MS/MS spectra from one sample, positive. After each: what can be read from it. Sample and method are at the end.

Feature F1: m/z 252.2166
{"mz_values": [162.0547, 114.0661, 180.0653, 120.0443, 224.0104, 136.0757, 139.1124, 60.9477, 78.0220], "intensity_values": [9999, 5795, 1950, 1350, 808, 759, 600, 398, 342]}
No confident formula. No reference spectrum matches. It comes off at 658 s.

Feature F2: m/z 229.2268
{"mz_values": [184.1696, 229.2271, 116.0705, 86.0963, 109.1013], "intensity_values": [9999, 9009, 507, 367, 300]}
Losses from the precursor: C2H7N to 184.1696. Tentative composition C13H29N2O+. Confidence 0.81. It comes off at 665 s.

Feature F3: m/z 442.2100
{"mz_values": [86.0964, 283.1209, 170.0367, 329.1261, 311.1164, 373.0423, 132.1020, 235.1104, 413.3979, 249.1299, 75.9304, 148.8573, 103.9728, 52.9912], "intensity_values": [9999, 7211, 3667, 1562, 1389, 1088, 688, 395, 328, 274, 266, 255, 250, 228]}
Main product ions: 329.1261 C15H22ClN2O4+, 311.1164 C15H20ClN2O3+, 283.1209 C14H20ClN2O2+, 170.0367 C8H9ClNO+, 132.1020 C6H14NO2+, 86.0964 C5H12N+. C21H33ClN3O5+; most likely C21H32ClN3O5 as [M+H]+. No structure assigned. Confidence 0.77. It comes off at 645 s.
Ranked candidates for C21H32ClN3O5 [M+H]+: CC(C)CC(N)C(=O)NC(Cc1ccc(O)c(Cl)c1)C(=O)NC(CC(C)C)C(=O)O (in silico) (0.04); CCC(C)C(N)C(=O)NC(Cc1ccc(O)c(Cl)c1)C(=O)NC(CC(C)C)C(=O)O (in silico) (0.03); CCC(C)C(NC(=O)C(Cc1ccc(O)c(Cl)c1)NC(=O)C(N)CC(C)C)C(=O)O (in silico) (0.03); something else (0.90)

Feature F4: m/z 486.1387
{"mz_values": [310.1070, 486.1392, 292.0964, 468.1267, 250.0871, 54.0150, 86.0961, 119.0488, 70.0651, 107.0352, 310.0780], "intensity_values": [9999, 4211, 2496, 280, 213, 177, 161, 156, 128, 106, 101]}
Losses from the precursor: C6H8O6 to 310.1070. Assigned ions: 310.1070 C18H16NO4+, 292.0964 C18H14NO3+. Tentatively O=C(CCc1nc(-c2ccc(O)cc2)c(-c2ccccc2)o1)OC1OC(C(=O)O)C(O)C(O)C1O or a related isomer (C24H23NO10, [M+H]+). Confidence 0.52. It comes off at 657 s.
Ranked candidates for C24H23NO10 [M+H]+: O=C(CCc1nc(-c2ccc(O)cc2)c(-c2ccccc2)o1)OC1OC(C(=O)O)C(O)C(O)C1O (0.20); O=C(O)CCc1nc(-c2ccc(OC3OC(C(=O)O)C(O)C(O)C3O)cc2)c(-c2ccccc2)o1 (0.14); something else (0.66)

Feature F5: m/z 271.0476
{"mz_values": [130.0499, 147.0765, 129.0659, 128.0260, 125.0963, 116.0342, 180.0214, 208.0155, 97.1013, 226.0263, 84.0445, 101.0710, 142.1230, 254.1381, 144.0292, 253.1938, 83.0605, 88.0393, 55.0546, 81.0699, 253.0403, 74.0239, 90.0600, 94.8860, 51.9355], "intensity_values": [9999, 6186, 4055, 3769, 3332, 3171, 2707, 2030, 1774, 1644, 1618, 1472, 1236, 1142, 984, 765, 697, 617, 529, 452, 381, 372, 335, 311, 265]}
Losses from the precursor: CH3NO to 226.0263. Fragment formulas: 130.0499 C5H8NO3+, 129.0659 C5H9N2O2+, 128.0260 C6H7ClN+. Tentative composition C11H12ClN2O4+. Confidence 0.59. It comes off at 670 s.

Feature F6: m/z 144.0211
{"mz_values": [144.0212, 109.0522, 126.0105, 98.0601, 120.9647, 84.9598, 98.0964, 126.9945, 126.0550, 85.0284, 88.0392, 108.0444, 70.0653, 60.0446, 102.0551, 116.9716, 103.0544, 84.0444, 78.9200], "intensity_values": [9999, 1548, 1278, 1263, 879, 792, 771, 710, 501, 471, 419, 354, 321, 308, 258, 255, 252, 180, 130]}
Losses from the precursor: NH3 to 126.9945, H2O to 126.0105, HCl to 108.0444. Peaks explained: 126.9945 C6H4ClO+, 126.0105 C6H5ClN+, 108.0444 C6H6NO+, 84.0444 C4H6NO+, 60.0446 C2H6NO+. C6H7ClNO+; most likely C6H6ClNO as [M+H]+. No structure assigned. It comes off at 692 s.

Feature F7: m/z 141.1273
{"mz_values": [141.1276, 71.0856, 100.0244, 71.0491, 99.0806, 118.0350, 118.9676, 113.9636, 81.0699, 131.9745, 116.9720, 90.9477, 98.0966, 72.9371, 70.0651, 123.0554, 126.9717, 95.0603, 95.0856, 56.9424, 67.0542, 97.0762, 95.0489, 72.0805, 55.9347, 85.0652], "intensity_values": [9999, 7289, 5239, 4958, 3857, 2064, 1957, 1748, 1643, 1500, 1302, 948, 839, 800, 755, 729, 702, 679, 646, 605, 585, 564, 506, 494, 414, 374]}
Losses from the precursor: C3H6 to 99.0806. Low-mass fragments fit 99.0806 C6H11O+, 98.0966 C6H12N+, 95.0856 C7H11+, 81.0699 C6H9+, 71.0856 C5H11+, 71.0491 C4H7O+, 70.0651 C4H8N+, 67.0542 C5H7+. No confident formula. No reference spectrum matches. It comes off at 659 s.

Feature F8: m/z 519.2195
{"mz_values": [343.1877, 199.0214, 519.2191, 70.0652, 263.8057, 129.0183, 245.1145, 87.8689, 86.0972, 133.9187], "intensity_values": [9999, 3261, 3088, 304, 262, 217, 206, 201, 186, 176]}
Losses from the precursor: C6H8O6 to 343.1877. Assigned ions: 343.1877 C19H28NaO4+, 199.0214 C6H8NaO6+. Tentative composition C25H36NaO10+. Confidence 0.89. It comes off at 683 s.

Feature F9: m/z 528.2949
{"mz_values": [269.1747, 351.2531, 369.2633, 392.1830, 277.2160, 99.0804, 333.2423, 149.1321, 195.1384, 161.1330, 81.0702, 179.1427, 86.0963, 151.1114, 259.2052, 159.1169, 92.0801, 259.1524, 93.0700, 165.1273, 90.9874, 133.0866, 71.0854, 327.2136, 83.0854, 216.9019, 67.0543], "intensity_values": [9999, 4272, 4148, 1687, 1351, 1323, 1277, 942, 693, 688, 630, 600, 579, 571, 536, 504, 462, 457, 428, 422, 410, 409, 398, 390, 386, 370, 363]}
Fragments: 369.2633 C21H37O5+, 351.2531 C21H35O4+, 269.1747 C15H25O4+. Tentative composition C23H47NO10P+. Confidence 0.80. It comes off at 671 s.

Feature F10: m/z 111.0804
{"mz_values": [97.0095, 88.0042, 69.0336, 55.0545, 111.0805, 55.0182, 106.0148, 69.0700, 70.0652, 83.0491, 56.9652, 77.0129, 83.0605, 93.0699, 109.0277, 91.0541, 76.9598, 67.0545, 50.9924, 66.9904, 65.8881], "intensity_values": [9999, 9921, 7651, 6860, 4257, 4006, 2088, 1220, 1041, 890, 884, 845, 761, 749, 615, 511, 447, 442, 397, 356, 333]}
Losses from the precursor: C2H2O to 69.0700, C3H6 to 69.0336, C4H8 to 55.0182. Low-mass fragments fit 93.0699 C7H9+, 83.0605 C4H7N2+, 83.0491 C5H7O+, 70.0652 C4H8N+, 69.0700 C5H9+, 69.0336 C4H5O+, 55.0545 C4H7+, 55.0182 C3H3O+. No confident formula. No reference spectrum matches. It comes off at 678 s.

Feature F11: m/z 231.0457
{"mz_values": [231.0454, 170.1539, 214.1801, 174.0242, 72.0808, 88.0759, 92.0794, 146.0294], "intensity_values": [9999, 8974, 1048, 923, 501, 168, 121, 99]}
No confident formula. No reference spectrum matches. It comes off at 649 s.

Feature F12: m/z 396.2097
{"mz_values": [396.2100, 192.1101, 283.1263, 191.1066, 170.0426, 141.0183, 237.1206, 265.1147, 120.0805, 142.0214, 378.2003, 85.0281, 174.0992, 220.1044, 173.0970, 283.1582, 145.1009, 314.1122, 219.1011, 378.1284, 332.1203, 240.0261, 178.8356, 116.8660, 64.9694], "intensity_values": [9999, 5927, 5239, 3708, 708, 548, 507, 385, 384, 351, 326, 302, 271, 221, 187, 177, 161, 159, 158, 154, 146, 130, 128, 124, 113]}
C17H31N3NaO6+; most likely C17H31N3O6 as [M+Na]+. No structure assigned. This ion alone may not settle the call. Confidence 0.72. It comes off at 651 s.

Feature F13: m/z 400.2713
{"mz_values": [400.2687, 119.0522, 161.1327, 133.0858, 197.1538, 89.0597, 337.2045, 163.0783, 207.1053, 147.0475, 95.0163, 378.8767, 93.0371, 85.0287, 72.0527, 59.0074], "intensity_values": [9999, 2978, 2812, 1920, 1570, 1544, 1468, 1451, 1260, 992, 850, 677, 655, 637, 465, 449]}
Low-mass fragments fit 161.1327 C12H17+, 133.0858 C6H13O3+, 89.0597 C4H9O2+, 85.0287 C4H5O2+. Commonly read as 133.0858 (polyethylene glycol unit), 89.0597 (polyethylene glycol unit), though other structures fit. No confident formula. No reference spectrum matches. It comes off at 687 s.

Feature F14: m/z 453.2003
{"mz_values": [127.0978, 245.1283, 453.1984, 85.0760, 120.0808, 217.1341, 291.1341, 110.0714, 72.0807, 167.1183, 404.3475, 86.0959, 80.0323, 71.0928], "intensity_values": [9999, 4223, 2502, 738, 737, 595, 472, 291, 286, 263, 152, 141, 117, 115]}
Low-mass fragments fit 127.0978 C5H11N4+, 120.0808 C8H10N+, 85.0760 C4H9N2+. Formula candidates: C17H33N4O8S+ 0.14. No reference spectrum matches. It comes off at 671 s.

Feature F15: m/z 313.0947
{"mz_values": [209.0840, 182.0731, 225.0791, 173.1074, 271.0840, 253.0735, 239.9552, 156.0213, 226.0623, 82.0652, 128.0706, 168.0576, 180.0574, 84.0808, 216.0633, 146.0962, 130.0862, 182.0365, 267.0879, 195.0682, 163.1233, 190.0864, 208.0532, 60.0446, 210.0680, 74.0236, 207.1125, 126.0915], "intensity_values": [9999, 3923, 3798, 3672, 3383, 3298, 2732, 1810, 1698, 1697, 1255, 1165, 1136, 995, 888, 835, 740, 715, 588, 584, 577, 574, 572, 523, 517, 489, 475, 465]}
Losses from the precursor: C2H2O to 271.0840, C2H4O2 to 253.0735. Main product ions: 271.0840 C12H16ClN2O3+, 253.0735 C12H14ClN2O2+, 225.0791 C11H14ClN2O+, 209.0840 C11H14ClN2+, 182.0731 C10H13ClN+, 173.1074 C11H13N2+. C14H18ClN2O4+; most likely C14H17ClN2O4 as [M+H]+. No structure assigned. Confidence 0.85. It comes off at 646 s.

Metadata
Organism or sample type: Homo sapiens
Preparation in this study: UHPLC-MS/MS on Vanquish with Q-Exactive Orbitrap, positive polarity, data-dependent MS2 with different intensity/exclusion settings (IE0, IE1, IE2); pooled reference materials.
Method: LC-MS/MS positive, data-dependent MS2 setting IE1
Material: vaginal fluid
Data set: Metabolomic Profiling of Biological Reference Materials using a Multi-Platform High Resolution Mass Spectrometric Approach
